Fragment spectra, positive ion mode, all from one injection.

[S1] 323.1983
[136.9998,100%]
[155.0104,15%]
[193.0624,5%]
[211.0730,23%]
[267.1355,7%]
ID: Likely butyl 3-dibutoxyphosphorylpropanoate, CCCCOC(=O)CCP(=O)(OCCCC)OCCCC (C15H31O5P, [M+H]+). Estimated probability 0.73. tR 5.2 min.
Ranked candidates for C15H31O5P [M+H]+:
- 0.73 butyl 3-dibutoxyphosphorylpropanoate, CCCCOC(=O)CCP(=O)(OCCCC)OCCCC
- 0.27 other
Peaks:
- 267.1355 C11H24O5P+ (loss of C4H8)
- 211.0730 C7H16O5P+
- 193.0624 C7H14O4P+
- 155.0104 C3H8O5P+
- 136.9998 C3H6O4P+

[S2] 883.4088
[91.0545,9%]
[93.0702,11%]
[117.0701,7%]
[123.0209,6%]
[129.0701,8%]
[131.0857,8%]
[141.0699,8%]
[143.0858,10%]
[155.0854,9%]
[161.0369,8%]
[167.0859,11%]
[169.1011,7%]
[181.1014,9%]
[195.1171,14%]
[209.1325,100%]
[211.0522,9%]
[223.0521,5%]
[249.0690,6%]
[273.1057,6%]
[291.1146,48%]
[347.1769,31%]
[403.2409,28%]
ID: Fragments with one fitting formula: 169.1011 C13H13+, 167.0859 C13H11+, 155.0854 C12H11+, 143.0858 C11H11+, 141.0699 C11H9+, 131.0857 C10H11+, 129.0701 C10H9+, 117.0701 C9H9+, 93.0702 C7H9+, 91.0545 C7H7+. tR 5.2 min.

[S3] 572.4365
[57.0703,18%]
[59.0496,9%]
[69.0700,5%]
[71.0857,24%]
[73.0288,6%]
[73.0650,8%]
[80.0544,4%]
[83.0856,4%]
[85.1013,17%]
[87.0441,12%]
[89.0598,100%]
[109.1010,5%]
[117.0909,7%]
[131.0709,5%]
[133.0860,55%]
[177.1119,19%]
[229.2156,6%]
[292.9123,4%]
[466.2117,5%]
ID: [M+NH4]+ of C28H58O10; a weak lead is CCCCCCCCCCOCCOCCOCCOCCOCCOCCOCCOCCOCCO or something close to it. Estimated probability 0.52. tR 5.3 min.
Ranked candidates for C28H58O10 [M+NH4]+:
- 0.52 CCCCCCCCCCOCCOCCOCCOCCOCCOCCOCCOCCOCCO
- 0.04 CC(C)CCCCCCCOCCOCCOCCOCCOCCOCCOCCOCCOCCO
- 0.44 other
Peaks:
- 229.2156 C14H29O2+
- 177.1119 C8H17O4+
- 133.0860 C6H13O3+
- 131.0709 C6H11O3+
- 117.0909 C6H13O2+
- 109.1010 C8H13+
- 89.0598 C4H9O2+
- 87.0441 C4H7O2+
- 85.1013 C6H13+
- 83.0856 C6H11+
- 73.0650 C4H9O+
- 73.0288 C3H5O2+
- 71.0857 C5H11+
- 69.0700 C5H9+
- 59.0496 C3H7O+
- 57.0703 C4H9+

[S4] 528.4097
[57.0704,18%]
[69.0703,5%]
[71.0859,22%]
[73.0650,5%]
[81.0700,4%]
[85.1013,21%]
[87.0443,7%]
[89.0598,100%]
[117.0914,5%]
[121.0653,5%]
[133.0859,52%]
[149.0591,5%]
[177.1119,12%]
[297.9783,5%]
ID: [M+NH4]+ of C26H54O9; a weak lead is CCCCCCCCCCOCCOCCOCCOCCOCCOCCOCCOCCO or something close to it. Estimated probability 0.70. tR 5.3 min.
Ranked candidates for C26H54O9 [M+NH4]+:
- 0.70 CCCCCCCCCCOCCOCCOCCOCCOCCOCCOCCOCCO
- 0.30 other
Peaks:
- 177.1119 C8H17O4+
- 149.0591 C9H9O2+
- 133.0859 C6H13O3+
- 121.0653 C8H9O+
- 117.0914 C6H13O2+
- 89.0598 C4H9O2+
- 87.0443 C4H7O2+
- 85.1013 C6H13+
- 81.0700 C6H9+
- 73.0650 C4H9O+
- 71.0859 C5H11+
- 69.0703 C5H9+
- 57.0704 C4H9+

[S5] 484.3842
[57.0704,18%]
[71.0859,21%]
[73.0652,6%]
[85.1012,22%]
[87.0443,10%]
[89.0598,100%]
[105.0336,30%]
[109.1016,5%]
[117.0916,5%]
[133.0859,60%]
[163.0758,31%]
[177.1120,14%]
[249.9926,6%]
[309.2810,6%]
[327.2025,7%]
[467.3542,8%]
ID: [M+NH4]+ of C24H50O8; a weak lead is CCCCCCCCCCOCCOCCOCCOCCOCCOCCOCCO or something close to it. Estimated probability 0.64. tR 5.3 min.
Ranked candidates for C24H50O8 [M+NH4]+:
- 0.64 CCCCCCCCCCOCCOCCOCCOCCOCCOCCOCCO
- 0.36 other
Peaks:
- 177.1120 C8H17O4+
- 163.0758 C10H11O2+
- 133.0859 C6H13O3+
- 117.0916 C6H13O2+
- 109.1016 C8H13+
- 105.0336 C7H5O+
- 89.0598 C4H9O2+
- 87.0443 C4H7O2+
- 85.1012 C6H13+
- 73.0652 C4H9O+
- 71.0859 C5H11+
- 57.0704 C4H9+

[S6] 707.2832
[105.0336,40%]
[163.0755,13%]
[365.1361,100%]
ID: [2M+Na]+ of C20H22O5; best candidate, uncertain: Di(propylene glycol) dibenzoate, CC(COCC(C)OC(=O)c1ccccc1)OC(=O)c1ccccc1. This ion alone may not settle the call. Estimated probability 0.52. tR 5.3 min.
Peaks:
- 365.1361 C20H22NaO5+
- 163.0755 C10H11O2+
- 105.0336 C7H5O+

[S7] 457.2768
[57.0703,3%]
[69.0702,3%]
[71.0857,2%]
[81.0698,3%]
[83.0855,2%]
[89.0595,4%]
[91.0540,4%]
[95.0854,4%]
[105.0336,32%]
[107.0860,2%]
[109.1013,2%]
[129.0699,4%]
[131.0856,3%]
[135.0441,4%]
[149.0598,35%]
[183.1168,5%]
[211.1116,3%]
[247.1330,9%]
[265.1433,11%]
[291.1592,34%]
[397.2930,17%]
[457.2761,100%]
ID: [M+Na]+ of C22H42O8; best candidate, uncertain: Bis[2-(2-butoxyethoxy)ethyl] hexandioate, CCCCOCCOCCOC(=O)CCCCC(=O)OCCOCCOCCCC. This ion alone may not settle the call. Estimated probability 0.65. tR 5.3 min.
Peaks:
- 457.2761 C22H42NaO8+ (precursor)
- 247.1330 C15H19O3+
- 211.1116 C15H15O+
- 183.1168 C14H15+
- 149.0598 C9H9O2+
- 135.0441 C8H7O2+
- 131.0856 C10H11+
- 129.0699 C10H9+
- 109.1013 C8H13+
- 107.0860 C8H11+
- 105.0336 C7H5O+
- 95.0854 C7H11+
- 91.0540 C7H7+
- 89.0595 C4H9O2+
- 83.0855 C6H11+
- 81.0698 C6H9+
- 71.0857 C5H11+
- 69.0702 C5H9+
- 57.0703 C4H9+

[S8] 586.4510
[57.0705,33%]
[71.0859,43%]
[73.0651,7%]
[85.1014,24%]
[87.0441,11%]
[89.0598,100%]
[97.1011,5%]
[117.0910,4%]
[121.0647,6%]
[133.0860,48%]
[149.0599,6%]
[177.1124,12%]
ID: [M+NH4]+ of C29H60O10; a weak lead is CCCCCCCCCCCOCCOCCOCCOCCOCCOCCOCCOCCOCCO or something close to it. Estimated probability 0.60. tR 5.3 min.
Ranked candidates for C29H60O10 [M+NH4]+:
- 0.60 CCCCCCCCCCCOCCOCCOCCOCCOCCOCCOCCOCCOCCO
- 0.40 other
Peaks:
- 177.1124 C8H17O4+
- 149.0599 C9H9O2+
- 133.0860 C6H13O3+
- 121.0647 C8H9O+
- 117.0910 C6H13O2+
- 97.1011 C7H13+
- 89.0598 C4H9O2+
- 87.0441 C4H7O2+
- 85.1014 C6H13+
- 73.0651 C4H9O+
- 71.0859 C5H11+
- 57.0705 C4H9+

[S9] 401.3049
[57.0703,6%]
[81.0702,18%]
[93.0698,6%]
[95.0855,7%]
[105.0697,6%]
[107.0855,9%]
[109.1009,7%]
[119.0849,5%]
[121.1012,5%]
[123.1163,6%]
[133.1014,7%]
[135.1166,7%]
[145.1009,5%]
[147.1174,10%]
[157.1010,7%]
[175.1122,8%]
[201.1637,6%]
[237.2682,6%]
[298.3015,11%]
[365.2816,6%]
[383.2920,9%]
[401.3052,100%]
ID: C26H41O3+; most likely C26H40O3 as [M+H]+. No structure assigned. Estimated probability 0.85. tR 5.4 min.
Ranked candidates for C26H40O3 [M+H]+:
- 0.40 Inecalcitol, CC(CC#CC(C)(C)O)C1CCC2C(=CC=C3CC(O)CC(O)C3)CCCC21C
- 0.07 C=C1C(=CC=CC2CCC(C)(C(C)CC#CC(C)(C)O)C2(C)C)CC(O)CC1O
- 0.06 C=C(C)COCC(C)C1CCC2C(=CC=C3CC(O)CC(O)C3=C)CCCC21C
- 0.47 other
Peaks:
- 401.3052 C26H41O3+ (precursor)
- 201.1637 C15H21+
- 175.1122 C12H15O+
- 157.1010 C12H13+
- 147.1174 C11H15+
- 145.1009 C11H13+
- 135.1166 C10H15+
- 133.1014 C10H13+
- 123.1163 C9H15+
- 121.1012 C9H13+
- 119.0849 C9H11+
- 109.1009 C8H13+
- 107.0855 C8H11+
- 105.0697 C8H9+
- 95.0855 C7H11+
- 93.0698 C7H9+
- 81.0702 C6H9+
- 57.0703 C4H9+

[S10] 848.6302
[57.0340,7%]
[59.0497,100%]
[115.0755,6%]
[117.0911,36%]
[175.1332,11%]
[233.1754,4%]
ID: Likely CC(O)COC(C)COC(C)COC(C)COC(C)COC(C)COC(C)COC(C)COC(C)COC(C)COC(C)COC(C)COC(C)COC(C)CO (C42H86O15, [M+NH4]+). Estimated probability 0.78. tR 5.4 min.
Ranked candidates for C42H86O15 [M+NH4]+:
- 0.78 CC(O)COC(C)COC(C)COC(C)COC(C)COC(C)COC(C)COC(C)COC(C)COC(C)COC(C)COC(C)COC(C)COC(C)CO
- 0.22 other
Peaks:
- 233.1754 C12H25O4+
- 175.1332 C9H19O3+
- 117.0911 C6H13O2+
- 115.0755 C6H11O2+
- 59.0497 C3H7O+
- 57.0340 C3H5O+

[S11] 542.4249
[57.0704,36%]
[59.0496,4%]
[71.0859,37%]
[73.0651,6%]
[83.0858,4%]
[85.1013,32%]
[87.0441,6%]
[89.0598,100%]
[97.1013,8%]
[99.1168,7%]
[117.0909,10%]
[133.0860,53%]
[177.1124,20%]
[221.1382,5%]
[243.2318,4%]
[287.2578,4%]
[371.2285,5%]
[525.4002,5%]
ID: [M+NH4]+ of C27H56O9; a weak lead is CCCCCCCCCCCOCCOCCOCCOCCOCCOCCOCCOCCO or something close to it. Estimated probability 0.60. tR 5.4 min.
Ranked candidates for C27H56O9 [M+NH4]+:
- 0.60 CCCCCCCCCCCOCCOCCOCCOCCOCCOCCOCCOCCO
- 0.40 other
Peaks:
- 525.4002 C27H57O9+ (loss of NH3)
- 371.2285 C16H35O9+
- 287.2578 C17H35O3+
- 243.2318 C15H31O2+
- 221.1382 C10H21O5+
- 177.1124 C8H17O4+
- 133.0860 C6H13O3+
- 117.0909 C6H13O2+
- 99.1168 C7H15+
- 97.1013 C7H13+
- 89.0598 C4H9O2+
- 87.0441 C4H7O2+
- 85.1013 C6H13+
- 83.0858 C6H11+
- 73.0651 C4H9O+
- 71.0859 C5H11+
- 59.0496 C3H7O+
- 57.0704 C4H9+

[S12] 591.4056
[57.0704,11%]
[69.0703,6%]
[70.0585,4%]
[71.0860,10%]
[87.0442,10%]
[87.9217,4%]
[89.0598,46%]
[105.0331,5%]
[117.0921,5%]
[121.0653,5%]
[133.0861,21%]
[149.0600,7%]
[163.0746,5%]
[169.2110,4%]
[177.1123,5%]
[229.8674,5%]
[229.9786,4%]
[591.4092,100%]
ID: Best ion formula, uncertain: C29H60NaO10+. This ion alone may not settle the call. Estimated probability 0.73. tR 5.4 min.
Peaks:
- 591.4092 C29H60NaO10+ (precursor)
- 177.1123 C8H17O4+
- 163.0746 C10H11O2+
- 149.0600 C9H9O2+
- 133.0861 C6H13O3+
- 121.0653 C8H9O+
- 105.0331 C7H5O+
- 89.0598 C4H9O2+
- 87.0442 C4H7O2+
- 71.0860 C5H11+
- 69.0703 C5H9+
- 57.0704 C4H9+

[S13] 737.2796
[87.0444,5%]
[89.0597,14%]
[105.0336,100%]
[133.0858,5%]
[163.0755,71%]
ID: Candidate ion formulas, none certain: C39H45O14+ (score 0.81, explains 92%). The first would be C39H44O14 as [M+H]+. Under C39H45O14+: fragment formulas: 163.0755 C10H11O2+, 133.0858 C6H13O3+, 105.0336 C7H5O+, 89.0597 C4H9O2+, 87.0444 C4H7O2+. tR 5.4 min.

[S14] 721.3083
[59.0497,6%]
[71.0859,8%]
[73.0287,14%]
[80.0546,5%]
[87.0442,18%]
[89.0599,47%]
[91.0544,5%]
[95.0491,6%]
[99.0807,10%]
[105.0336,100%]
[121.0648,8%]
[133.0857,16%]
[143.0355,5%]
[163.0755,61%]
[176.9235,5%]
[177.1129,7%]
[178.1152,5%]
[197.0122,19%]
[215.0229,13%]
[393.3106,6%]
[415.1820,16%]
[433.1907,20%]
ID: Fragments with one fitting formula: 133.0857 C6H13O3+, 121.0648 C8H9O+, 99.0807 C6H11O+, 95.0491 C6H7O+, 89.0599 C4H9O2+, 87.0442 C4H7O2+, 73.0287 C3H5O2+, 71.0859 C5H11+. tR 5.4 min.

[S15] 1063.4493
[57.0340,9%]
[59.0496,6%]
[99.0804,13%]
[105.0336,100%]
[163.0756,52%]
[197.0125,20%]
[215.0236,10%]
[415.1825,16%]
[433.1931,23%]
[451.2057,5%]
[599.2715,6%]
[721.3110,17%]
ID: Fragments with one fitting formula: 99.0804 C6H11O+, 59.0496 C3H7O+. tR 5.4 min.

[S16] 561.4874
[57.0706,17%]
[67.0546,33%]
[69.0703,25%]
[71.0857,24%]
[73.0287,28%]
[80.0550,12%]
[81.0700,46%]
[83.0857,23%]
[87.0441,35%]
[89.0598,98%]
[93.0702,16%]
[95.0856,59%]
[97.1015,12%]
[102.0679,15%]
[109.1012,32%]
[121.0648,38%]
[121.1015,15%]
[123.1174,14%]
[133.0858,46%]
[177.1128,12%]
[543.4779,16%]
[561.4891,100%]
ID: Best ion formula, uncertain: C36H65O4+. Estimated probability 0.56. tR 5.4 min.
Peaks:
- 561.4891 C36H65O4+ (precursor)
- 543.4779 C36H63O3+ (loss of H2O)
- 123.1174 C9H15+
- 121.1015 C9H13+
- 121.0648 C8H9O+
- 109.1012 C8H13+
- 97.1015 C7H13+
- 95.0856 C7H11+
- 93.0702 C7H9+
- 87.0441 C4H7O2+
- 83.0857 C6H11+
- 81.0700 C6H9+
- 73.0287 C3H5O2+
- 71.0857 C5H11+
- 69.0703 C5H9+
- 67.0546 C5H7+
- 57.0706 C4H9+

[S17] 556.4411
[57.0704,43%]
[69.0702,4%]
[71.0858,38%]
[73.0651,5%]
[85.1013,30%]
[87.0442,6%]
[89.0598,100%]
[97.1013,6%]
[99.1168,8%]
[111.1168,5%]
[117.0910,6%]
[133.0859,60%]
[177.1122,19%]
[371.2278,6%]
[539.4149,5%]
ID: [M+NH4]+ of C28H58O9; probably Octaethylene glycol monododecyl ether, CCCCCCCCCCCCOCCOCCOCCOCCOCCOCCOCCOCCO or a near isomer. Estimated probability 0.74. tR 5.6 min.
Ranked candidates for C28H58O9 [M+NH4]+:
- 0.74 Octaethylene glycol monododecyl ether, CCCCCCCCCCCCOCCOCCOCCOCCOCCOCCOCCOCCO
- 0.26 other
Peaks:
- 539.4149 C28H59O9+ (loss of NH3)
- 371.2278 C16H35O9+
- 177.1122 C8H17O4+
- 133.0859 C6H13O3+
- 117.0910 C6H13O2+
- 111.1168 C8H15+
- 99.1168 C7H15+
- 97.1013 C7H13+
- 89.0598 C4H9O2+
- 87.0442 C4H7O2+
- 85.1013 C6H13+
- 73.0651 C4H9O+
- 71.0858 C5H11+
- 69.0702 C5H9+
- 57.0704 C4H9+

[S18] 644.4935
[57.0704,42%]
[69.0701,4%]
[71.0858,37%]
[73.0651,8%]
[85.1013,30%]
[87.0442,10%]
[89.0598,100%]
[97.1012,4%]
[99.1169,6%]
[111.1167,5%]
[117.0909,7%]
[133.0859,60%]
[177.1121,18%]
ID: [M+NH4]+ of C32H66O11; a weak lead is CCCCCCCCCCCCOCCOCCOCCOCCOCCOCCOCCOCCOCCOCCO or something close to it. Likely class: Organooxygen compounds. Estimated probability 0.54. tR 5.6 min.
Ranked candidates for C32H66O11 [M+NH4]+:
- 0.54 CCCCCCCCCCCCOCCOCCOCCOCCOCCOCCOCCOCCOCCOCCO
- 0.46 other
Peaks:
- 177.1121 C8H17O4+
- 133.0859 C6H13O3+
- 117.0909 C6H13O2+
- 111.1167 C8H15+
- 99.1169 C7H15+
- 97.1012 C7H13+
- 89.0598 C4H9O2+
- 87.0442 C4H7O2+
- 85.1013 C6H13+
- 73.0651 C4H9O+
- 71.0858 C5H11+
- 69.0701 C5H9+
- 57.0704 C4H9+

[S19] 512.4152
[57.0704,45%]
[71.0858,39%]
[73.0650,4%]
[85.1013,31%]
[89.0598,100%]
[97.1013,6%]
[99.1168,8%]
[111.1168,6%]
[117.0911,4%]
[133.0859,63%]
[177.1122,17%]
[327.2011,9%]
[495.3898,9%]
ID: [M+NH4]+ of C26H54O8; a weak lead is Dodecylheptaglycol, CCCCCCCCCCCCOCCOCCOCCOCCOCCOCCOCCO or something close to it. Estimated probability 0.54. tR 5.6 min.
Ranked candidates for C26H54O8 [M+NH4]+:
- 0.54 Dodecylheptaglycol, CCCCCCCCCCCCOCCOCCOCCOCCOCCOCCOCCO
- 0.46 other
Peaks:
- 495.3898 C26H55O8+ (loss of NH3)
- 327.2011 C14H31O8+
- 177.1122 C8H17O4+
- 133.0859 C6H13O3+
- 117.0911 C6H13O2+
- 111.1168 C8H15+
- 99.1168 C7H15+
- 97.1013 C7H13+
- 89.0598 C4H9O2+
- 85.1013 C6H13+
- 73.0650 C4H9O+
- 71.0858 C5H11+
- 57.0704 C4H9+

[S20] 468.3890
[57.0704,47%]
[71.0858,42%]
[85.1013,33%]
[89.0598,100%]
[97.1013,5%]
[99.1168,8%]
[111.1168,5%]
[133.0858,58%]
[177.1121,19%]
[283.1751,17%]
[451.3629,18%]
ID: [M+NH4]+ of C24H50O7; a weak lead is Hexaethylene glycol monododecyl ether, CCCCCCCCCCCCOCCOCCOCCOCCOCCOCCO or something close to it. Likely class: Organooxygen compounds. Estimated probability 0.57. tR 5.6 min.
Ranked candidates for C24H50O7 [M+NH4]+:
- 0.57 Hexaethylene glycol monododecyl ether, CCCCCCCCCCCCOCCOCCOCCOCCOCCOCCO
- 0.43 other
Peaks:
- 451.3629 C24H51O7+ (loss of NH3)
- 283.1751 C12H27O7+
- 111.1168 C8H15+
- 99.1168 C7H15+
- 97.1013 C7H13+
- 85.1013 C6H13+
- 71.0858 C5H11+
- 57.0704 C4H9+

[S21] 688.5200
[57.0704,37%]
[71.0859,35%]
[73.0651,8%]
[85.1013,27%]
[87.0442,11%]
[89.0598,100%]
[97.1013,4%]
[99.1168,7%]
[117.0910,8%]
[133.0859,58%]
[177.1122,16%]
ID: [M+NH4]+ of C34H70O12; a weak lead is CCCCCCCCCCCCOCCOCCOCCOCCOCCOCCOCCOCCOCCOCCOCCO or something close to it. Estimated probability 0.57. tR 5.6 min.
Ranked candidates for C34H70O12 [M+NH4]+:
- 0.57 CCCCCCCCCCCCOCCOCCOCCOCCOCCOCCOCCOCCOCCOCCOCCO
- 0.43 other
Peaks:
- 177.1122 C8H17O4+
- 133.0859 C6H13O3+
- 117.0910 C6H13O2+
- 99.1168 C7H15+
- 97.1013 C7H13+
- 89.0598 C4H9O2+
- 87.0442 C4H7O2+
- 85.1013 C6H13+
- 73.0651 C4H9O+
- 71.0859 C5H11+
- 57.0704 C4H9+

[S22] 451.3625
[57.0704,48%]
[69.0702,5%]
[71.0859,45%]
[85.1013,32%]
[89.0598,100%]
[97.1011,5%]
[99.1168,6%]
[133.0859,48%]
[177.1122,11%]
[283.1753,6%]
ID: [M+H]+ of C24H50O7; a weak lead is Hexaethylene glycol monododecyl ether, CCCCCCCCCCCCOCCOCCOCCOCCOCCOCCO or something close to it. Likely class: Organooxygen compounds. Estimated probability 0.56. tR 5.6 min.
Ranked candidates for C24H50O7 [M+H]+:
- 0.56 Hexaethylene glycol monododecyl ether, CCCCCCCCCCCCOCCOCCOCCOCCOCCOCCO
- 0.44 other
Peaks:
- 283.1753 C12H27O7+
- 99.1168 C7H15+
- 97.1011 C7H13+
- 85.1013 C6H13+
- 71.0859 C5H11+
- 69.0702 C5H9+
- 57.0704 C4H9+

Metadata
Species: Homo sapiens
Mass spectrometer: Q Exactive
Material: skin swab
Method: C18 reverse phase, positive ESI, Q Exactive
Clinical group: Staphylococcus aureus device infection
Time: day 8
Treatment: bacteriophage therapy with antibiotics
Extract: ethanol-water (1:1)
Dataset: Bacteriophage
